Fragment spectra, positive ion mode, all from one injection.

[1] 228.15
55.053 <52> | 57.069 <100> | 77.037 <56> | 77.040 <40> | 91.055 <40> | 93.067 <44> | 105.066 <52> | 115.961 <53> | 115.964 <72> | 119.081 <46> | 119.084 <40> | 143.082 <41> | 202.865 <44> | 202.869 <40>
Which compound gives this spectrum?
Unknown. tR 1901 s.

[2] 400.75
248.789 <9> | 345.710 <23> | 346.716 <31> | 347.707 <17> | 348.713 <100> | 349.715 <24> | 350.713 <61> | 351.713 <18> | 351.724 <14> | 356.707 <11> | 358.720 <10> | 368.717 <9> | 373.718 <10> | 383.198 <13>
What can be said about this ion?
Likely inorganic or metal-containing ion. (p = 0.80). tR 1902 s.

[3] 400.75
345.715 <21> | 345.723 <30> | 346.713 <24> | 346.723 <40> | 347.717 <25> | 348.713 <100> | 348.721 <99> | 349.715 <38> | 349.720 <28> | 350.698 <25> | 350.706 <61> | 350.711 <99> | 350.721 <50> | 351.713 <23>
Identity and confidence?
Likely inorganic or metal-containing ion. This scan alone may not settle the call. (p = 0.78). tR 1900 s.

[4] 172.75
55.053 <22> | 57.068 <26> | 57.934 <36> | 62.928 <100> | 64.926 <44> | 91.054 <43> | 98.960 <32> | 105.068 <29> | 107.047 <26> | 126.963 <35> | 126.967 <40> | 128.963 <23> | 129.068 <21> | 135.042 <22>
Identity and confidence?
No annotation. tR 1903 s.

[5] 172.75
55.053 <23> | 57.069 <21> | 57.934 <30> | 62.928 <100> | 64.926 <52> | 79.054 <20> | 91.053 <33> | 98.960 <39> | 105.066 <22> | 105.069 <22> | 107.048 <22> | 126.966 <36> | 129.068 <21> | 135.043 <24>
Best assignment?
No annotation. tR 1898 s.

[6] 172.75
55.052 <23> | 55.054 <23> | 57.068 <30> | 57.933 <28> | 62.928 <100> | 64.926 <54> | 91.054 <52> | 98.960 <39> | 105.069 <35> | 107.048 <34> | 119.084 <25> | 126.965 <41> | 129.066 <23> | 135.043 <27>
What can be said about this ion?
No confident match or formula. tR 1900 s.

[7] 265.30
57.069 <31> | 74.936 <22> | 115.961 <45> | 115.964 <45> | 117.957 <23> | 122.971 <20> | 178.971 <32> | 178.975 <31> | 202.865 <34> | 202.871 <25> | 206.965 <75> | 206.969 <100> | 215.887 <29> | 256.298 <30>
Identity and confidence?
Unknown. tR 1898 s.

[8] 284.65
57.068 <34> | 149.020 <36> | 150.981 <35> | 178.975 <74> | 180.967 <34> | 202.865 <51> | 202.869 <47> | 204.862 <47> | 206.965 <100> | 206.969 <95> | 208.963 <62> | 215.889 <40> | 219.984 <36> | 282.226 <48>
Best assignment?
Likely inorganic or metal-containing ion. (p = 0.80). tR 1898 s.

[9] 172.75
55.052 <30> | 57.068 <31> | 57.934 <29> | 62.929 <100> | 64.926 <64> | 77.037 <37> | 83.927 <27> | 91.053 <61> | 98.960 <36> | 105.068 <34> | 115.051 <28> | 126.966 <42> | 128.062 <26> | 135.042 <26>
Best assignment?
No annotation. tR 1899 s.

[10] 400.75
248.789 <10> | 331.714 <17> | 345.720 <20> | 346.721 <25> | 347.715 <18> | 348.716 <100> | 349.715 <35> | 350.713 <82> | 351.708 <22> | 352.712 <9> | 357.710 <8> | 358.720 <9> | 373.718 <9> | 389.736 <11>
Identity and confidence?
Likely inorganic or metal-containing ion. (p = 0.80). tR 1903 s.

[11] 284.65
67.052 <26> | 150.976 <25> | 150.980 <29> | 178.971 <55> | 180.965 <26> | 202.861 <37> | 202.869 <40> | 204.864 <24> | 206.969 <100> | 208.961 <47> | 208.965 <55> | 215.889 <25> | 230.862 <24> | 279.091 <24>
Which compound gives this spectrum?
Likely inorganic or metal-containing ion. This scan alone may not settle the call. (p = 0.78). tR 1899 s.

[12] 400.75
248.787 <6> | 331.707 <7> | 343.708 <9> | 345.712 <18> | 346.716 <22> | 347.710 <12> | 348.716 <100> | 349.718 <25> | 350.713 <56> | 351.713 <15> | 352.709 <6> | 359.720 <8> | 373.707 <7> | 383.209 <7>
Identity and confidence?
Likely inorganic or metal-containing ion. (p = 0.80). tR 1901 s.

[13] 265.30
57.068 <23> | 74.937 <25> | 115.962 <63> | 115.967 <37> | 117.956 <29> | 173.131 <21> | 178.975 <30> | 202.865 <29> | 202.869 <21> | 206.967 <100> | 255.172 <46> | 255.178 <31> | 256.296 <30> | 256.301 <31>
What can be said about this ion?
Unassigned. tR 1900 s.

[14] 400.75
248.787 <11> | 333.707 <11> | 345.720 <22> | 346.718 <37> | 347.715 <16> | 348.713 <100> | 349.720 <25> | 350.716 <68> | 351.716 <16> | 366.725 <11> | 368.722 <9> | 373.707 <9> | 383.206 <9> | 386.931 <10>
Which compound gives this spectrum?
Likely inorganic or metal-containing ion. (p = 0.80). tR 1901 s.

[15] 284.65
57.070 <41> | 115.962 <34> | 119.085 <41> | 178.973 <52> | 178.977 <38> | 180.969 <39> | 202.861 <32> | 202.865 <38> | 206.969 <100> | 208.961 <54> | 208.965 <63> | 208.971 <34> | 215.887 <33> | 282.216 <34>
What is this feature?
Likely inorganic or metal-containing ion. (p = 0.65). tR 1900 s.

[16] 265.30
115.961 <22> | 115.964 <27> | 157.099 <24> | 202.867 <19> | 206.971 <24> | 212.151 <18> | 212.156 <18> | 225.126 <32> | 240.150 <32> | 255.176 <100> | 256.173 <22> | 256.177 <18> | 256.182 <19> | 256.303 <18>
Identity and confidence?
No annotation. tR 1901 s.

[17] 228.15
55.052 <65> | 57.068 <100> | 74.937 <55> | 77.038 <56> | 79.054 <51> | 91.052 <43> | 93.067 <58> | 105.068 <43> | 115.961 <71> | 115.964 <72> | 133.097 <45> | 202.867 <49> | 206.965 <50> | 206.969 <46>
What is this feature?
By mass alone: 77.038 C6H5+. tR 1900 s.

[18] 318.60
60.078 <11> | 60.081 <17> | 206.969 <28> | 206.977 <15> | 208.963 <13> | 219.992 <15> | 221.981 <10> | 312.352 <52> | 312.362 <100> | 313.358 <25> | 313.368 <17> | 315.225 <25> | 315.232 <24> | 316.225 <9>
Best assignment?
By mass alone: 60.081 C3H10N+. tR 1898 s.

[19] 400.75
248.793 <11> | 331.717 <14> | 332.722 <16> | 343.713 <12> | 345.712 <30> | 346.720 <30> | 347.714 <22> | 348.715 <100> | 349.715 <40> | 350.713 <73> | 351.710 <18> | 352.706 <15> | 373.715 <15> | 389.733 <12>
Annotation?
Likely inorganic or metal-containing ion. This scan alone may not settle the call. (p = 0.78). tR 1899 s.

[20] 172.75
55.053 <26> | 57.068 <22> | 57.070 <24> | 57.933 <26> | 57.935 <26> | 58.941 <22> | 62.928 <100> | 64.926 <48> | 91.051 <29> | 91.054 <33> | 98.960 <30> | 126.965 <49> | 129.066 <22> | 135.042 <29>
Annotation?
Unknown. tR 1902 s.

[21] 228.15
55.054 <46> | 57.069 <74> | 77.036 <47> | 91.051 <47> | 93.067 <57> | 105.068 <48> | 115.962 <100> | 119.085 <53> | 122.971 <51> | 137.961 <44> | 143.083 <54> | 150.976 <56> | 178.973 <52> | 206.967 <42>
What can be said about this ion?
By mass alone: 119.085 C9H11+, 55.054 C4H7+. tR 1900 s.

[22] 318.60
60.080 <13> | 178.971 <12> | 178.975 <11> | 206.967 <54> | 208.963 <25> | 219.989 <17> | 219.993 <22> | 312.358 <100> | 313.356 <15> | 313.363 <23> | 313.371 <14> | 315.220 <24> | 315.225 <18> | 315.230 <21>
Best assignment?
No annotation. tR 1899 s.

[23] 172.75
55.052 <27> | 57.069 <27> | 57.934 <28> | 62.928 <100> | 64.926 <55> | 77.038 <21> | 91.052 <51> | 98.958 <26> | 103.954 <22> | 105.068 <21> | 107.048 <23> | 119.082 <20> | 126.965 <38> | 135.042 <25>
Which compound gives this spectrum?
No annotation. tR 1902 s.

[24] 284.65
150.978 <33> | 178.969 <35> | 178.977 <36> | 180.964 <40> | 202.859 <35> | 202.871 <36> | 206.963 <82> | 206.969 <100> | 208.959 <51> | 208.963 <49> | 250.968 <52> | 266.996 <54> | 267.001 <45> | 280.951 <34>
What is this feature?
Likely inorganic or metal-containing ion. (p = 0.80). tR 1902 s.

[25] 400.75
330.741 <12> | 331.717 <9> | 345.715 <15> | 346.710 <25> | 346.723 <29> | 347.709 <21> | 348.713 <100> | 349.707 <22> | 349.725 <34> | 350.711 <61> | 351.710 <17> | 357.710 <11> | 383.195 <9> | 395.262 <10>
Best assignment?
Likely inorganic or metal-containing ion. This scan alone may not settle the call. (p = 0.78). tR 1899 s.

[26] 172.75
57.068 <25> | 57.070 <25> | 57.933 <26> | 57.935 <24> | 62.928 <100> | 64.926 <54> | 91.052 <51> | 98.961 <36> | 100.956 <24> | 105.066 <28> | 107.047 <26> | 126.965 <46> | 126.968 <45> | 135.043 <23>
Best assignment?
Unassigned. tR 1901 s.

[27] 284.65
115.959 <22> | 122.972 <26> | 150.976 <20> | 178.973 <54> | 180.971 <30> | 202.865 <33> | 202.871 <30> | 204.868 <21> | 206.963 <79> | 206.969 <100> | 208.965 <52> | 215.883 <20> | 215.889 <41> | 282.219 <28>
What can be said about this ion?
Likely inorganic or metal-containing ion. This scan alone may not settle the call. (p = 0.78). tR 1900 s.

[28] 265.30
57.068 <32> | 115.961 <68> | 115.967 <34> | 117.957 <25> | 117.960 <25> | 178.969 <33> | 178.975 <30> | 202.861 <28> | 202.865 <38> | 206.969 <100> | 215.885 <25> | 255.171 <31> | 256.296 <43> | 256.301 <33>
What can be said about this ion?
Unknown. tR 1899 s.

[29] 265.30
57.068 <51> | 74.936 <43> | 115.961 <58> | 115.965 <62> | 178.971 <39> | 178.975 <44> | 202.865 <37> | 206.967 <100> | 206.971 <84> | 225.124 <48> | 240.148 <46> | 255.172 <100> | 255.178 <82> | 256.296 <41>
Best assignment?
Not annotated. tR 1900 s.

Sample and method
Organism listed for the study: Water
This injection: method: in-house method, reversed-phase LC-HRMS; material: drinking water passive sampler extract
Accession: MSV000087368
